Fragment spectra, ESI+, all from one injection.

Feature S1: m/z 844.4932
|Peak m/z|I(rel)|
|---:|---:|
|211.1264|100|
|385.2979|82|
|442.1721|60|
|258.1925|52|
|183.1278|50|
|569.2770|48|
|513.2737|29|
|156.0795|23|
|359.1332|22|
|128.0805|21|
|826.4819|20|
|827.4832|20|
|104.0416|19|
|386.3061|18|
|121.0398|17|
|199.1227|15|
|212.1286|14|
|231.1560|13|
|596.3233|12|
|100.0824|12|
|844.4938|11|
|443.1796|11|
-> Losses from the precursor: H2O to 826.4819. Observed at 2.7 min.

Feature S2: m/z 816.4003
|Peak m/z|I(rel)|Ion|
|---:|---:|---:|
|816.3965|100|precursor|
|545.2548|4||
|444.1911|4|C26H26N3O4+|
|458.3165|3||
|598.3264|2|C19H48N7O14+|
-> Ion formula probably C35H58N7O15+. Observed at 1.4 min.
Chance of each structure for C35H57N7O15 [M+H]+: 45% O=C(CCC(C(=O)O)N1CCN(C(CCC(=O)NCC(O)CO)C(=O)O)Cc2cccc(n2)CN(C(CCC(=O)NCC(O)CO)C(=O)O)CC1)NCC(O)CO | 55% not listed

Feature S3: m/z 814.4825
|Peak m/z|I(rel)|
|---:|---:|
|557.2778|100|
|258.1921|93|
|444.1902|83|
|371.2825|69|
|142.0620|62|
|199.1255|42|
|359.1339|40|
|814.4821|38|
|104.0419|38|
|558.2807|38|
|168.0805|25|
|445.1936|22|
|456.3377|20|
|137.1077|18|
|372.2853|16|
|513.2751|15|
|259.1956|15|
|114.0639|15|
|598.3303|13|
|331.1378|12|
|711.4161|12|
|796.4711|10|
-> Losses from the precursor: H2O to 796.4711. Fragments with one fitting formula: 137.1077 C8H13N2+. Observed at 2.6 min.

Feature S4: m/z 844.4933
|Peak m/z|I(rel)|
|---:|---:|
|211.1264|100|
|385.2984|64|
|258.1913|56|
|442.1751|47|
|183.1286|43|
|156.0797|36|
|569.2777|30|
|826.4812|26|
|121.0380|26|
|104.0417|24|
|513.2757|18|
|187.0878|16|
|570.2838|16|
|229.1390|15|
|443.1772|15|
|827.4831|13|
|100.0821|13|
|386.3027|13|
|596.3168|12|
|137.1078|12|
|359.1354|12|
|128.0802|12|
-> Losses from the precursor: H2O to 826.4812. Fragments with one fitting formula: 137.1078 C8H13N2+. Observed at 2.7 min.

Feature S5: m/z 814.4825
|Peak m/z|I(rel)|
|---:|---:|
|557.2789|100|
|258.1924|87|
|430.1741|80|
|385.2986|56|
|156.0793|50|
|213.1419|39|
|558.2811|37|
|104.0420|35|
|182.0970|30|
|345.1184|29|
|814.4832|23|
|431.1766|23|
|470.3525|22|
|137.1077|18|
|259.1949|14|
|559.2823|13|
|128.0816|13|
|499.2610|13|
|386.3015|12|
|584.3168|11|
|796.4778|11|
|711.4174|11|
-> Fragments with one fitting formula: 137.1077 C8H13N2+, 128.0816 C5H10N3O+. Observed at 2.1 min.

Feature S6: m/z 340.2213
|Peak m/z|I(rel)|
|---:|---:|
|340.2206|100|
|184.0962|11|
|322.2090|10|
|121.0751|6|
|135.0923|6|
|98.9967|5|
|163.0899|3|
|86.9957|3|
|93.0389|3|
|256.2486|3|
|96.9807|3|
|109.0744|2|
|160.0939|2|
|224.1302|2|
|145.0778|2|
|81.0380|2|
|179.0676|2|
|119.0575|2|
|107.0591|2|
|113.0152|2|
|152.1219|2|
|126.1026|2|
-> Losses from the precursor: H2O to 322.2090. Fragments with one fitting formula: 135.0923 C8H11N2+, 126.1026 C6H12N3+. Observed at 0.9 min.

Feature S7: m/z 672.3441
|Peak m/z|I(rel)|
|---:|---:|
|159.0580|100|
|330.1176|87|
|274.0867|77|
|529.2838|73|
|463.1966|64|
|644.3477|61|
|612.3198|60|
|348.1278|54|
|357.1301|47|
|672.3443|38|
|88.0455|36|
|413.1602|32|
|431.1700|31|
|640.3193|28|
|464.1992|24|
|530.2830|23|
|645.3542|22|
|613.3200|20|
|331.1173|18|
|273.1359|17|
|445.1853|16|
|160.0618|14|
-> Losses from the precursor: CO to 644.3477. Observed at 1.9 min.

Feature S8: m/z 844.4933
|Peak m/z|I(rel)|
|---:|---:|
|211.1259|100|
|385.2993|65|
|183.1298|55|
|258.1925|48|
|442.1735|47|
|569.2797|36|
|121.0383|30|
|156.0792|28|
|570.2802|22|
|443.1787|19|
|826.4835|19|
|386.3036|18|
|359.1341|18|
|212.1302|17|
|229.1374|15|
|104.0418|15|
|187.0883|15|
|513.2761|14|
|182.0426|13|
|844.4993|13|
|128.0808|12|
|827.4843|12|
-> Losses from the precursor: H2O to 826.4835. Observed at 2.6 min.

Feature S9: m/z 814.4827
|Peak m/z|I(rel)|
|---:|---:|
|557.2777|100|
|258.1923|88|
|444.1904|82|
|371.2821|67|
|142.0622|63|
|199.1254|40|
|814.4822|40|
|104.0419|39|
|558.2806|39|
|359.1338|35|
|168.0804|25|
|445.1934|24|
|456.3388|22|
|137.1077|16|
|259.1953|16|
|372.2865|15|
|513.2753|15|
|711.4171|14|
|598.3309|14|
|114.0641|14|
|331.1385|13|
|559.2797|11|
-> Fragments with one fitting formula: 137.1077 C8H13N2+. Observed at 2.5 min.

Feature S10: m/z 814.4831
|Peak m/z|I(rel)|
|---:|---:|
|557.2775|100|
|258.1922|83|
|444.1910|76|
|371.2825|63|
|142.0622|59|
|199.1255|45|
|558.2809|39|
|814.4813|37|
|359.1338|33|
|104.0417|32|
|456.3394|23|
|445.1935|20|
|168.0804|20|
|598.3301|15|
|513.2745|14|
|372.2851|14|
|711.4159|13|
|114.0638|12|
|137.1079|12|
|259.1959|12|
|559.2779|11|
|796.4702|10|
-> Losses from the precursor: H2O to 796.4702. Fragments with one fitting formula: 137.1079 C8H13N2+. Observed at 2.5 min.

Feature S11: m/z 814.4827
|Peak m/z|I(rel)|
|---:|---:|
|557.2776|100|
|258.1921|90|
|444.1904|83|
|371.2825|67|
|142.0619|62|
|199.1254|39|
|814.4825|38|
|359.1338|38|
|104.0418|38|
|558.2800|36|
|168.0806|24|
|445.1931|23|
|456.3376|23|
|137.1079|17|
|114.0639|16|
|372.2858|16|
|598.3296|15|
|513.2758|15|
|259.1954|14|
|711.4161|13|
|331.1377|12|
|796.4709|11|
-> Losses from the precursor: H2O to 796.4709. Fragments with one fitting formula: 137.1079 C8H13N2+. Observed at 2.6 min.

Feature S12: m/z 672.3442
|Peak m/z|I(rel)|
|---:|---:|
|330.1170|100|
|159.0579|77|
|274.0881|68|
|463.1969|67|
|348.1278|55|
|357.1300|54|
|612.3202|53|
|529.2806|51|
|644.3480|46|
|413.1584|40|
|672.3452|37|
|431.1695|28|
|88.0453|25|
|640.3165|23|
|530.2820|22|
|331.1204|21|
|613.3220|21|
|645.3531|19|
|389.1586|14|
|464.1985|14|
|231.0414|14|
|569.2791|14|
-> Losses from the precursor: CO to 644.3480, CH4O to 640.3165, C2H4O2 to 612.3202. Observed at 1.8 min.

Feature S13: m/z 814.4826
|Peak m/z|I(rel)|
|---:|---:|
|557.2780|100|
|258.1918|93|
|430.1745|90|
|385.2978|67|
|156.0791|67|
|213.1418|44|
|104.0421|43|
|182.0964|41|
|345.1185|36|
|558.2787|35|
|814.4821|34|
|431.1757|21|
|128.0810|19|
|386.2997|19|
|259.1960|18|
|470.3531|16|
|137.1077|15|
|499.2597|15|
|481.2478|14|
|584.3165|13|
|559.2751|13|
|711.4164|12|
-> Fragments with one fitting formula: 137.1077 C8H13N2+. Observed at 2.1 min.

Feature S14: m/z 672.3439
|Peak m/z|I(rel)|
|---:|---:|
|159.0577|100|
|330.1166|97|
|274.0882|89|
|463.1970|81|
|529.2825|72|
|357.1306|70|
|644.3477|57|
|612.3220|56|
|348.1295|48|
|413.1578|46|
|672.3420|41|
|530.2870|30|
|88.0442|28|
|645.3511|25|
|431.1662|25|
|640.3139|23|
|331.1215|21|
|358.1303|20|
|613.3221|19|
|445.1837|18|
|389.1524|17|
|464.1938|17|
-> Losses from the precursor: CO to 644.3477, C2H4O2 to 612.3220. Observed at 1.9 min.

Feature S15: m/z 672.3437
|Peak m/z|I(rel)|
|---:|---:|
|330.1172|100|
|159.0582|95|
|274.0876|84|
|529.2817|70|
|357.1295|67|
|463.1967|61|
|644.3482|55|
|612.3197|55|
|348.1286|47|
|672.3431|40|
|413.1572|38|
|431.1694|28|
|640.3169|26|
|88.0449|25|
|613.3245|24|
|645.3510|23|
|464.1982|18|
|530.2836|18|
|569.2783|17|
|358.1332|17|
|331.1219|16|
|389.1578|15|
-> Losses from the precursor: CO to 644.3482, CH4O to 640.3169, C2H4O2 to 612.3197. Observed at 1.9 min.

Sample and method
Source: Moorena bouillonii
MS platform: impact HD
This injection: material: cyanobacterial biomass; latitude and longitude as deposited: 5.90 N, 162.12 W; shrimp association: shrimp; setting: Palmyra Atoll; extract: dichloromethane-methanol (2:1)
Dataset: Moorena bouillonii extracts
Keywords: Cyanobacterium, Moorena bouillonii
MassIVE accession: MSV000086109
